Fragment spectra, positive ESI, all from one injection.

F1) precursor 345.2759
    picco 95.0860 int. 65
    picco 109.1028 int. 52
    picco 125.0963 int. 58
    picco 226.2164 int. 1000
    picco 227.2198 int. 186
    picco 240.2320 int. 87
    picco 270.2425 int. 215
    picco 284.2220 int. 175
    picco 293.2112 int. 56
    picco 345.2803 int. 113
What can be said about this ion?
[M+H]+ of C18H36N2O4; a weak lead is CCCCCCCCCCCC(=O)NCCN(CCO)CC(=O)O or something close to it. Class: Carboxylic acids and derivatives. This scan alone may not settle the call. RT = 4.2 min.
Ranked candidates for C18H36N2O4 [M+H]+: CCCCCCCCCCCC(=O)NCCN(CCO)CC(=O)O (58%); not listed (42%)
Assigned peaks: 284.2220 C16H30NO3+ loss of C2H7NO; 270.2425 C16H32NO2+ loss of C2H5NO2; 240.2320 C15H30NO+ loss of C3H7NO3; 226.2164 C14H28NO+ loss of C4H9NO3; 95.0860 C7H11+

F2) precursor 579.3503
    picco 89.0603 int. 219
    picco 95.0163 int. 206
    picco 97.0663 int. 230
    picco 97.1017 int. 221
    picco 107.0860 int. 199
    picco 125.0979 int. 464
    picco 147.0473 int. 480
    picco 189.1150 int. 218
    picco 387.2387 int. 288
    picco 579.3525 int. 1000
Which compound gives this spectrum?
Ion formula probably C32H51O9+. This scan alone may not settle the call. RT = 4.2 min.
Assigned peaks: 579.3525 precursor; 387.2387 C20H35O7+ loss of C12H16O2; 107.0860 C8H11+; 97.1017 C7H13+

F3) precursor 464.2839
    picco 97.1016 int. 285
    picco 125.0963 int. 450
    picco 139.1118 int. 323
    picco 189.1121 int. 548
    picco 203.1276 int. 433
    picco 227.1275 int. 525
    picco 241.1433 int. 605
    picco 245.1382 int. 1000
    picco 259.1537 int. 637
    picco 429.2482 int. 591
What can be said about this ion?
Ion formula probably C22H42NO9+. RT = 4.2 min.
Assigned peaks: 429.2482 C22H37O8+ loss of H2O + NH3; 259.1537 C13H23O5+; 245.1382 C12H21O5+; 241.1433 C13H21O4+; 227.1275 C12H19O4+; 203.1276 C10H19O4+; 189.1121 C9H17O4+; 139.1118 C9H15O+; 97.1016 C7H13+

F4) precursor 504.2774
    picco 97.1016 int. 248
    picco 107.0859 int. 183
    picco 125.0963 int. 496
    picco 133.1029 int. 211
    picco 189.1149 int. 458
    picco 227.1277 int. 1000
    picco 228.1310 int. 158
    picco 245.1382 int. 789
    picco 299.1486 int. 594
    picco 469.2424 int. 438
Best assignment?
Losses from the precursor: H2O + NH3 to 469.2424. Low-mass fragments fit 107.0859 C8H11+, 97.1016 C7H13+. RT = 4.2 min

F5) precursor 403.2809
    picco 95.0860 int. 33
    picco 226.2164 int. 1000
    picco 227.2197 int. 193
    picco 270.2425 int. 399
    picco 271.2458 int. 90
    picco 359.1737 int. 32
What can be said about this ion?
Ion formula probably C20H39N2O6+. RT = 4.2 min.
Ranked candidates for C20H38N2O6 [M+H]+: CCCCCCCCCCCC(=O)N(CCO)CCN(CC(=O)O)CC(=O)O (28%); CCCCCCCCCCCC(=O)NCCN(CCOCC(=O)O)CC(=O)O (10%); not listed (62%)
Assigned peaks: 270.2425 C16H32NO2+ loss of C4H7NO4; 226.2164 C14H28NO+ loss of C6H11NO5

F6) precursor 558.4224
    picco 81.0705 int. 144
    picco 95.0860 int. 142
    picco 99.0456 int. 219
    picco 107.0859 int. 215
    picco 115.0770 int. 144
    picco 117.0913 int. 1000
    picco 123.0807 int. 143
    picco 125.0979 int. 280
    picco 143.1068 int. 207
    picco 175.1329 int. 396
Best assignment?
Likely PPG (9), CC(O)COC(C)COC(C)COC(C)COC(C)COC(C)COC(C)COC(C)COC(C)CO (C27H56O10, [M+NH4]+). RT = 4.2 min.
Ranked candidates for C27H56O10 [M+NH4]+: PPG (9), CC(O)COC(C)COC(C)COC(C)COC(C)COC(C)COC(C)COC(C)COC(C)CO (80%); not listed (20%)
Assigned peaks: 175.1329 C9H19O3+; 143.1068 C8H15O2+; 117.0913 C6H13O2+; 107.0859 C8H11+; 95.0860 C7H11+; 81.0705 C6H9+

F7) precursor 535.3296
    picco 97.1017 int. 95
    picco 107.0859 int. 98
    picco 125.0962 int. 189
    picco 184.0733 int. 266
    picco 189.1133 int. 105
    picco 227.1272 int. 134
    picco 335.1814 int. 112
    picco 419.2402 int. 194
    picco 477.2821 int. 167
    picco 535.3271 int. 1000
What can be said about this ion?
Low-mass fragments fit 107.0859 C8H11+, 97.1017 C7H13+. RT = 4.2 min

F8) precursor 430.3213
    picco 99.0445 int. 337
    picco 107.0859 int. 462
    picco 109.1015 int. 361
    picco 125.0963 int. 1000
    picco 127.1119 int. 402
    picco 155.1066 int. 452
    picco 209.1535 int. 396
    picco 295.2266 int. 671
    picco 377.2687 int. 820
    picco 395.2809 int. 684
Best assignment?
Low-mass fragments fit 127.1119 C8H15O+, 109.1015 C8H13+, 107.0859 C8H11+, 99.0445 C5H7O2+. RT = 4.2 min

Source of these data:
Listed for the study as a whole: Homo sapiens, environmental samples
MS platform: Orbitrap (Q-Exactive)
Preparation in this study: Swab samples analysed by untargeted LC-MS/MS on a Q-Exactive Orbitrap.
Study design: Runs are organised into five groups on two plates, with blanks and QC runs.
Material: swab
